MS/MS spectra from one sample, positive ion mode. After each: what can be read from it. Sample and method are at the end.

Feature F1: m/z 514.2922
# vs (above 70% of base peak)
284.1233
# s (30-70%)
155.0845 [C12H11+], 415.2179 [C18H31N4O7+ loss of C5H9NO]
# m (10-30%)
70.0665 [C4H8N+], 127.0879 [C6H11N2O+], 159.0732, 169.1351 [C9H17N2O+], 187.0756 [C12H11O2+], 197.1326 [C15H17+], 229.1556 [C11H21N2O3+], 243.1368 [C16H19O2+], 254.1475, 261.1499 [C16H21O3+], 355.1978, 369.2149, 383.1959, 397.2030, 416.2230
Result: Likely formula C23H39N5O8 ([M+H]+, ion C23H40N5O8+). This scan alone may not settle the call. It comes off at 139 s.

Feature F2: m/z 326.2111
# vs (above 70% of base peak)
213.1255
# m (10-30%)
116.0720 [C5H10NO2+], 183.1493 [C10H19N2O+], 214.1301
# w (below 10%)
70.0660 [C4H8N+], 86.1003, 111.0924 [C6H11N2+], 172.0419, 185.1704, 207.0453, 209.0955, 215.1324, 229.1531 [C11H21N2O3+ loss of C5H7NO], 237.1288, 262.0738, 265.1680, 269.0535, 303.1159
Result: Best ion formula, uncertain: C16H28N3O4+. This scan alone may not settle the call. It comes off at 123 s.
Chance of each structure for C16H27N3O4 [M+H]+: Ile-Pro-Pro, CCC(C)C(N)C(=O)N1CCCC1C(=O)N1CCCC1C(=O)O, p=0.21; Leu-Pro-Pro, CC(C)CC(N)C(=O)N1CCCC1C(=O)N1CCCC1C(=O)O, p=0.17; other, p=0.62

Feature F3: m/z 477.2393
# vs (above 70% of base peak)
229.1547 [C11H21N2O3+]
# m (10-30%)
70.0650 [C4H8N+], 150.0547 [C8H8NO2+], 151.0630, 157.1002 [C12H13+], 168.0676, 214.0513, 230.1534 [C15H20NO+], 378.1266
# w (below 10%)
86.0949 [C5H12N+], 139.0842, 183.1455, 215.0544, 217.1123 [C8H17N4OS+], 243.1338 [C11H19N2O4+], 249.0951, 263.0816 [C8H15N4O4S+], 338.1623
Result: Likely formula C20H36N4O7S ([M+H]+, ion C20H37N4O7S+). It comes off at 123 s.

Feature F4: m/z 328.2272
# vs (above 70% of base peak)
229.1556 [C11H21N2O3+ loss of C5H9NO]
# s (30-70%)
215.1400 [C10H19N2O3+]
# m (10-30%)
70.0663 [C4H8N+], 183.1504 [C10H19N2O+], 230.1546 [C15H20NO+ loss of CH10N2O3]
# w (below 10%)
86.0977 [C5H12N+], 98.0635, 116.0728, 147.0735, 169.1422, 180.1154, 184.1501, 185.1637 [C10H21N2O+], 187.1427, 208.1091, 212.1671, 231.1618, 240.1323
Result: Tentatively Ile-Pro-Val, CCC(C)C(N)C(=O)N1CCCC1C(=O)NC(C(=O)O)C(C)C or a related isomer (C16H29N3O4, [M+H]+). Class: Carboxylic acids and derivatives. It comes off at 135 s.
Chance of each structure for C16H29N3O4 [M+H]+: Diprotin B, CC(C)CC(NC(=O)C1CCCN1C(=O)C(N)C(C)C)C(=O)O, p=0.30; CCC(C)C(NC(=O)C1CCCN1C(=O)C(N)C(C)C)C(=O)O, p=0.30; Ile-Pro-Val, CCC(C)C(N)C(=O)N1CCCC1C(=O)NC(C(=O)O)C(C)C, p=0.06; other, p=0.34

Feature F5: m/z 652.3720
# vs (above 70% of base peak)
314.1713
# m (10-30%)
208.1067 [C10H14N3O2+], 217.1193, 322.1776, 339.2055, 634.3524 [C30H48N7O8+ loss of H2O]
# w (below 10%)
198.1229 [C9H16N3O2+], 209.0917 [C10H13N2O3+], 211.1436 [C11H19N2O2+], 226.1194 [C10H16N3O3+], 276.1737, 315.1772, 321.1982, 391.2274 [C15H31N6O6+], 427.2575, 436.2609, 635.3522, 652.3643 [C30H50N7O9+ precursor]
Result: Likely formula C30H49N7O9 ([M+H]+, ion C30H50N7O9+). Class: Polypeptides. It comes off at 131 s.
Chance of each structure for C30H49N7O9 [M+H]+: CC(C)CC(NC(=O)C1CCCN1C(=O)C(N)CCC(N)=O)C(=O)N1CCCC1C(=O)N1CCCC1C(=O)NC(C(=O)O)C(C)O (in silico), p=0.13; other, p=0.87

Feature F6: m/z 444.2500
# vs (above 70% of base peak)
244.1268
# s (30-70%)
213.0894, 227.1012, 230.1111, 231.0990
# m (10-30%)
70.0653 [C4H8N+], 86.0950 [C5H12N+], 130.0440, 147.0768 [C5H11N2O3+], 169.1262, 173.1281 [C8H17N2O2+], 185.1687, 245.1283, 261.1275
# w (below 10%)
181.0972 [C9H13N2O2+], 183.1098 [C4H15N4O4+], 185.0902, 263.1000 [C8H15N4O6+]
Result: Likely formula C19H33N5O7 ([M+H]+, ion C19H34N5O7+). This scan alone may not settle the call. It comes off at 119 s.
Chance of each structure for C19H33N5O7 [M+H]+: CC(C)C(NC(=O)C(N)C(C)O)C(=O)N1CCCC1C(=O)NC(CCC(N)=O)C(=O)O (in silico), p=0.06; CCC(C)C(NC(=O)C(N)CO)C(=O)N1CCCC1C(=O)NC(CCC(N)=O)C(=O)O (in silico), p=0.04; other, p=0.90

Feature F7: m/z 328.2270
# vs (above 70% of base peak)
215.1404 [C10H19N2O3+], 229.1561 [C11H21N2O3+ loss of C5H9NO]
# m (10-30%)
70.0670 [C4H8N+], 84.0788, 117.0692 [C9H9+], 169.1396, 183.1448, 185.1592, 197.1253, 216.1467
# w (below 10%)
119.0498 [C8H7O+], 155.1508, 165.1021 [C9H13N2O+], 185.0735, 190.0489, 211.1427 [C11H19N2O2+], 211.9909, 232.1212
Result: Likely formula C16H29N3O4 ([M+H]+, ion C16H30N3O4+). This scan alone may not settle the call. It comes off at 137 s.
Chance of each structure for C16H29N3O4 [M+H]+: Ile-Pro-Val, CCC(C)C(N)C(=O)N1CCCC1C(=O)NC(C(=O)O)C(C)C, p=0.17; CCC(C)C(NC(=O)C1CCCN1C(=O)C(N)C(C)C)C(=O)O, p=0.06; Leu-Pro-Val, CC(C)CC(N)C(=O)N1CCCC1C(=O)NC(C(=O)O)C(C)C, p=0.04; other, p=0.73

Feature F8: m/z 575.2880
# vs (above 70% of base peak)
217.1327 [C13H17N2O+], 331.1635, 428.2113
# s (30-70%)
226.1198 [C10H16N3O3+], 244.1196, 245.1273 [C14H17N2O2+], 314.1385
# m (10-30%)
120.0808 [C8H10N+], 167.1224, 195.1163 [C15H15+], 212.1109, 216.0958, 218.1384, 229.1551 [C11H21N2O3+], 234.1107, 323.1730, 332.1649, 470.2411 [C24H32N5O5+]
Result: Tentatively NC(=O)CCC(NC(=O)C1CCCN1C(=O)C1CCCN1C(=O)C(N)Cc1ccccc1)C(=O)NC(CO)C(=O)O or a related isomer (C27H38N6O8, [M+H]+). Class: Polypeptides. This scan alone may not settle the call. It comes off at 123 s.
Chance of each structure for C27H38N6O8 [M+H]+: NC(=O)CCC(NC(=O)C1CCCN1C(=O)C1CCCN1C(=O)C(N)Cc1ccccc1)C(=O)NC(CO)C(=O)O, p=0.68; other, p=0.32

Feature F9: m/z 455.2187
# vs (above 70% of base peak)
215.1390 [C10H19N2O3+]
# m (10-30%)
216.1429, 245.1136 [C10H17N2O5+]
# w (below 10%)
84.0494, 118.0848, 155.1583, 167.0804 [C8H11N2O2+], 169.1356, 181.0915 [C4H13N4O4+], 195.0739, 197.1304, 198.1283, 199.1794, 211.1432, 241.0749, 243.1379, 281.1148, 292.1303
Result: Likely formula C20H30N4O8 ([M+H]+, ion C20H31N4O8+). This scan alone may not settle the call. It comes off at 125 s.
Chance of each structure for C20H30N4O8 [M+H]+: CC(C)C(NC(=O)C1CCCN1C(=O)C(CCC(=O)O)NC(=O)C1CCC(=O)N1)C(=O)O (in silico), p=0.13; other, p=0.87

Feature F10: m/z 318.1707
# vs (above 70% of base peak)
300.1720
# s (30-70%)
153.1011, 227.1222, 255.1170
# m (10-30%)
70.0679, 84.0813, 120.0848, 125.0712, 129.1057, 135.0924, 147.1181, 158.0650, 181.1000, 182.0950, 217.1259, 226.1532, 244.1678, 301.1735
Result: Best ion formula, uncertain: C18H24NO4+. This scan alone may not settle the call. Some main peaks are unassigned, so the spectrum may be mixed. It comes off at 131 s.

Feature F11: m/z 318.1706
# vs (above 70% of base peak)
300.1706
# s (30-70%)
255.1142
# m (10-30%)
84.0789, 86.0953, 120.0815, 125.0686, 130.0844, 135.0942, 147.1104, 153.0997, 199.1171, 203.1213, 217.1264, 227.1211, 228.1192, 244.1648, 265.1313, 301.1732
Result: Best ion formula, uncertain: C18H24NO4+. This scan alone may not settle the call. Some main peaks are unassigned, so the spectrum may be mixed. It comes off at 129 s.

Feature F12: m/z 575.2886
# vs (above 70% of base peak)
217.1306 [C8H17N4O3+], 428.2077
# s (30-70%)
245.1249 [C9H17N4O4+], 331.1597
# m (10-30%)
120.0808 [C8H10N+], 126.0621, 216.0971 [C8H14N3O4+], 218.1360, 226.1236 [C15H16NO+], 230.1068, 234.1129 [C13H16NO3+], 244.1346 [C15H18NO2+], 268.1029, 313.1437, 332.1606, 342.1839, 429.2164, 575.2909
Result: Tentatively NC(=O)CCC(NC(=O)C1CCCN1C(=O)C1CCCN1C(=O)C(N)Cc1ccccc1)C(=O)NC(CO)C(=O)O or a related isomer (C27H38N6O8, [M+H]+). Class: Polypeptides. This scan alone may not settle the call. It comes off at 121 s.
Chance of each structure for C27H38N6O8 [M+H]+: NC(=O)CCC(NC(=O)C1CCCN1C(=O)C1CCCN1C(=O)C(N)Cc1ccccc1)C(=O)NC(CO)C(=O)O, p=0.62; other, p=0.38

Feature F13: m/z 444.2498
# vs (above 70% of base peak)
230.1130 [C9H16N3O4+], 244.1295 [C10H18N3O4+]
# s (30-70%)
169.1344 [C9H17N2O+]
# m (10-30%)
70.0662 [C4H8N+], 86.0990, 147.0776 [C5H11N2O3+], 173.1263, 185.1662 [C10H21N2O+], 197.1310 [C15H17+], 213.0948, 227.1055 [C15H15O2+], 228.1081, 231.0969 [C9H15N2O5+], 245.1309
# w (below 10%)
116.0712 [C5H10NO2+], 229.1199, 247.0457, 326.1596
Result: Likely formula C19H33N5O7 ([M+H]+, ion C19H34N5O7+). This scan alone may not settle the call. It comes off at 117 s.
Chance of each structure for C19H33N5O7 [M+H]+: CC(C)C(NC(=O)C1CCCN1C(=O)C(NC(=O)C(N)CCC(N)=O)C(C)O)C(=O)O (in silico), p=0.10; other, p=0.90

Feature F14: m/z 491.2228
# vs (above 70% of base peak)
229.1557 [C11H21N2O3+], 244.1290 [C10H18N3O4+], 341.1841
# s (30-70%)
120.0838 [C5H14NS+], 182.0472 [C5H12NO4S+]
# m (10-30%)
114.1087, 130.0505 [C5H8NO3+], 147.0752 [C5H11N2O3+], 174.0564, 215.1428 [C15H19O+], 217.1413, 218.1363, 233.1341, 241.0861, 243.1359, 245.1220, 247.1154, 263.0712
Result: Likely formula C20H34N4O8S ([M+H]+, ion C20H35N4O8S+). Class: Polypeptides. This scan alone may not settle the call. It comes off at 123 s.

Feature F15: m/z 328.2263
# vs (above 70% of base peak)
183.1477 [C10H19N2O+]
# s (30-70%)
70.0657 [C4H8N+], 116.0695 [C5H10NO2+], 208.1061, 213.1240 [C10H17N2O3+], 215.1413, 229.1585
# m (10-30%)
86.0984, 181.1071, 182.1028, 185.1684, 209.0910, 211.1475, 230.1593, 276.1673, 296.1664, 321.1926, 322.1777
Result: Best ion formula, uncertain: C16H30N3O4+. It comes off at 129 s.
Chance of each structure for C16H29N3O4 [M+H]+: Ile-Pro-Val, CCC(C)C(N)C(=O)N1CCCC1C(=O)NC(C(=O)O)C(C)C, p=0.14; CCC(C)C(NC(=O)C1CCCN1C(=O)C(N)C(C)C)C(=O)O, p=0.10; Diprotin B, CC(C)CC(NC(=O)C1CCCN1C(=O)C(N)C(C)C)C(=O)O, p=0.06; other, p=0.70

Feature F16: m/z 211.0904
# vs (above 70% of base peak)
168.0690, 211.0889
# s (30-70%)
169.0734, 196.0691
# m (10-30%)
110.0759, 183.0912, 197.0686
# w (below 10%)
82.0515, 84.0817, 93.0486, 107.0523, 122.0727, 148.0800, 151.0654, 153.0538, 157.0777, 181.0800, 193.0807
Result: The ion is C10H15N2OS+. This ion alone may not settle the call. Some main peaks are unassigned, so the spectrum may be mixed. It comes off at 117 s.

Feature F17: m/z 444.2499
# vs (above 70% of base peak)
244.1294 [C10H18N3O4+]
# s (30-70%)
147.0764 [C5H11N2O3+]
# m (10-30%)
130.0493 [C5H8NO3+], 173.1277 [C8H17N2O2+], 199.1083 [C9H15N2O3+], 227.1010, 230.1143 [C9H16N3O4+], 231.0974 [C9H15N2O5+], 245.1173
# w (below 10%)
70.0693, 71.0726, 86.0976 [C5H12N+], 126.1071, 159.0727, 171.0841, 185.1625, 211.0975, 213.1227 [C10H17N2O3+]
Result: Likely formula C19H33N5O7 ([M+H]+, ion C19H34N5O7+). This scan alone may not settle the call. It comes off at 121 s.
Chance of each structure for C19H33N5O7 [M+H]+: CC(C)C(NC(=O)C(N)C(C)O)C(=O)N1CCCC1C(=O)NC(CCC(N)=O)C(=O)O (in silico), p=0.06; CCC(C)C(NC(=O)C(N)CO)C(=O)N1CCCC1C(=O)NC(CCC(N)=O)C(=O)O (in silico), p=0.04; other, p=0.90

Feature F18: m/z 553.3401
# vs (above 70% of base peak)
244.1312
# m (10-30%)
183.1504 [C10H19N2O+], 211.1455 [C11H19N2O2+]
# w (below 10%)
70.0657, 147.0772 [C5H11N2O3+], 169.1356, 212.1436, 227.1045, 245.1305, 310.2118, 343.1985, 440.2493, 553.3352 [C26H45N6O7+ precursor]
Result: Tentatively CC(C)CC(N)C(=O)N1CCCC1C(=O)NC(C(=O)N1CCCC1C(=O)NC(CCC(N)=O)C(=O)O)C(C)C or a related isomer (C26H44N6O7, [M+H]+). It comes off at 135 s.
Chance of each structure for C26H44N6O7 [M+H]+: CC(C)CC(N)C(=O)N1CCCC1C(=O)NC(C(=O)N1CCCC1C(=O)NC(CCC(N)=O)C(=O)O)C(C)C, p=0.54; CCC(C)C(N)C(=O)N1CCCC1C(=O)NC(C(=O)N1CCCC1C(=O)NC(CCC(N)=O)C(=O)O)C(C)C (in silico), p=0.07; other, p=0.39

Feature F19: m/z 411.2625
# vs (above 70% of base peak)
213.1229 [C10H17N2O3+]
# s (30-70%)
244.1306 [C10H18N3O4+]
# m (10-30%)
70.0656 [C4H8N+], 116.0714 [C5H10NO2+], 143.1190 [C7H15N2O+], 147.0789, 171.1490 [C9H19N2O+], 214.1240
# w (below 10%)
72.0838, 160.1117, 185.0298, 198.1286, 211.1587, 227.1049 [C10H15N2O4+], 235.0823, 245.1288, 268.0930, 297.1098
Result: Tentatively CC(C)C(N)C(=O)NC(C(=O)N1CCCC1C(=O)N1CCCC1C(=O)O)C(C)C or a related isomer (C20H34N4O5, [M+H]+). Class: Polypeptides. It comes off at 117 s.
Chance of each structure for C20H34N4O5 [M+H]+: CC(C)C(N)C(=O)NC(C(=O)N1CCCC1C(=O)N1CCCC1C(=O)O)C(C)C, p=0.68; other, p=0.32

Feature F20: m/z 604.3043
# vs (above 70% of base peak)
227.1044, 233.1291 [C13H17N2O2+], 261.1240 [C14H17N2O3+], 326.1720, 489.2339 [C24H33N4O7+]
# s (30-70%)
136.0762 [C8H10NO+], 169.1344 [C9H17N2O+], 197.1286 [C10H17N2O2+], 360.1912
# m (10-30%)
70.0667 [C4H8N+], 116.0733, 229.1172 [C10H17N2O4+], 245.1155, 262.1266, 441.2332, 461.2402, 490.2334, 604.2968 [C29H42N5O9+ precursor]
Result: Likely beta-casochemotide-1, CC(C)C(NC(=O)C1CCCN1C(=O)C(N)Cc1ccc(O)cc1)C(=O)NC(CCC(=O)O)C(=O)N1CCCC1C(=O)O or a close isomer (C29H41N5O9, [M+H]+). Class: Polypeptides. It comes off at 139 s.
Chance of each structure for C29H41N5O9 [M+H]+: beta-casochemotide-1, CC(C)C(NC(=O)C1CCCN1C(=O)C(N)Cc1ccc(O)cc1)C(=O)NC(CCC(=O)O)C(=O)N1CCCC1C(=O)O, p=0.74; other, p=0.26

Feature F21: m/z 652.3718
# vs (above 70% of base peak)
314.1725
# s (30-70%)
217.1199
# m (10-30%)
181.0986 [C9H13N2O2+], 208.1112 [C15H14N+], 209.0956 [C15H13O+], 211.1412 [C6H19N4O4+], 226.1179 [C10H16N3O3+], 244.1294, 276.1646 [C10H22N5O4+], 321.1819, 322.1726, 339.2033, 634.3550 [C30H48N7O8+ loss of H2O]
# w (below 10%)
218.1283 [C12H16N3O+], 227.1079, 315.1803, 323.1691, 635.3580
Result: Likely formula C30H49N7O9 ([M+H]+, ion C30H50N7O9+). Class: Polypeptides. It comes off at 134 s.
Chance of each structure for C30H49N7O9 [M+H]+: CC(C)CC(NC(=O)C1CCCN1C(=O)C(N)CCC(N)=O)C(=O)N1CCCC1C(=O)N1CCCC1C(=O)NC(C(=O)O)C(C)O (in silico), p=0.13; other, p=0.87

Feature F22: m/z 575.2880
# vs (above 70% of base peak)
217.1340 [C13H17N2O+], 428.2140
# s (30-70%)
226.1217 [C15H16NO+], 245.1304, 331.1622
# m (10-30%)
120.0804 [C8H10N+], 234.1111, 429.2191
# w (below 10%)
126.0549 [C6H8NO2+], 195.1124 [C10H15N2O2+], 216.0982 [C8H14N3O4+], 218.1342, 227.1210, 229.1498, 246.1263, 314.1400, 342.1834, 575.2828 [C27H39N6O8+ precursor]
Result: Likely NC(=O)CCC(NC(=O)C1CCCN1C(=O)C1CCCN1C(=O)C(N)Cc1ccccc1)C(=O)NC(CO)C(=O)O or a close isomer (C27H38N6O8, [M+H]+). Class: Polypeptides. It comes off at 139 s.
Chance of each structure for C27H38N6O8 [M+H]+: NC(=O)CCC(NC(=O)C1CCCN1C(=O)C1CCCN1C(=O)C(N)Cc1ccccc1)C(=O)NC(CO)C(=O)O, p=0.74; other, p=0.26

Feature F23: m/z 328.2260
# vs (above 70% of base peak)
183.1508 [C10H19N2O+], 229.1550 [C11H21N2O3+ loss of C5H9NO]
# s (30-70%)
213.1225 [C10H17N2O3+], 215.1389 [C10H19N2O3+]
# m (10-30%)
70.0670 [C4H8N+], 86.0978 [C5H12N+], 116.0731, 169.1381, 185.1664 [C10H21N2O+], 208.1072, 210.0837, 216.1340 [C9H18N3O3+], 230.1618, 276.1729 [C15H22N3O2+ loss of CH8O2]
# w (below 10%)
110.0741, 184.1556, 190.0283, 195.1082
Result: Best ion formula, uncertain: C16H30N3O4+. It comes off at 132 s.
Chance of each structure for C16H29N3O4 [M+H]+: CCC(C)C(NC(=O)C1CCCN1C(=O)C(N)C(C)C)C(=O)O, p=0.14; Diprotin B, CC(C)CC(NC(=O)C1CCCN1C(=O)C(N)C(C)C)C(=O)O, p=0.10; Ile-Pro-Val, CCC(C)C(N)C(=O)N1CCCC1C(=O)NC(C(=O)O)C(C)C, p=0.07; Leu-Pro-Val, CC(C)CC(N)C(=O)N1CCCC1C(=O)NC(C(=O)O)C(C)C, p=0.03; other, p=0.66

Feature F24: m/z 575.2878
# vs (above 70% of base peak)
428.2125
# s (30-70%)
120.0851, 217.1337 [C13H17N2O+], 218.1388, 226.1200, 245.1266, 331.1620
# m (10-30%)
106.0522, 187.1083 [C8H15N2O3+], 198.1239 [C9H16N3O2+], 215.1386 [C10H19N2O3+], 227.0999, 234.1082 [C8H16N3O5+], 243.1339, 314.1336, 323.1709, 342.1859, 429.2183
Result: Tentatively NC(=O)CCC(NC(=O)C1CCCN1C(=O)C1CCCN1C(=O)C(N)Cc1ccccc1)C(=O)NC(CO)C(=O)O or a related isomer (C27H38N6O8, [M+H]+). Class: Polypeptides. This scan alone may not settle the call. It comes off at 119 s.
Chance of each structure for C27H38N6O8 [M+H]+: NC(=O)CCC(NC(=O)C1CCCN1C(=O)C1CCCN1C(=O)C(N)Cc1ccccc1)C(=O)NC(CO)C(=O)O, p=0.69; other, p=0.31

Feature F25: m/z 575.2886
# vs (above 70% of base peak)
217.1337 [C13H17N2O+], 428.2127
# s (30-70%)
70.0675, 226.1185 [C10H16N3O3+], 234.1132 [C13H16NO3+], 244.1264, 245.1315 [C19H17+], 331.1672
# m (10-30%)
115.0846, 120.0820 [C8H10N+], 126.0553 [C6H8NO2+], 211.1453 [C11H19N2O2+], 213.1204 [C5H17N4O5+], 215.1354, 218.1389, 229.1495, 429.2219, 530.2922
Result: Tentatively NC(=O)CCC(NC(=O)C1CCCN1C(=O)C1CCCN1C(=O)C(N)Cc1ccccc1)C(=O)NC(CO)C(=O)O or a related isomer (C27H38N6O8, [M+H]+). Class: Polypeptides. This scan alone may not settle the call. It comes off at 136 s.
Chance of each structure for C27H38N6O8 [M+H]+: NC(=O)CCC(NC(=O)C1CCCN1C(=O)C1CCCN1C(=O)C(N)Cc1ccccc1)C(=O)NC(CO)C(=O)O, p=0.65; other, p=0.35

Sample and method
Species: Pseudomonas aeruginosa
Mass spectrometer: microTOF LC
Preparation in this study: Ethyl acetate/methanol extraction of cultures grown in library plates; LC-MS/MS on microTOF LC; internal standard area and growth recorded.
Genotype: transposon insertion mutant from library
Extract: ethyl acetate/methanol
Strain: PA14
Title: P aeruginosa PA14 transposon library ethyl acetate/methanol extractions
